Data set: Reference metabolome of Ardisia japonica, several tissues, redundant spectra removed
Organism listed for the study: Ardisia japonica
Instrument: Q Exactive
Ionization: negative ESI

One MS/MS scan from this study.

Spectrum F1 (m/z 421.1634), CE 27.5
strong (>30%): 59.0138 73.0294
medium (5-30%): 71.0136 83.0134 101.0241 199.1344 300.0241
Ranked ion formulas (unconfirmed): C18H30O9P- (score 0.62, explains 89%). Top candidate: [M-H]- of C18H31O9P. If C18H30O9P-: assigned ions: 199.1344 C11H19O3-, 101.0241 C4H5O3-, 83.0134 C4H3O2-, 73.0294 C3H5O2-, 71.0136 C3H3O2-, 59.0138 C2H3O2-. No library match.
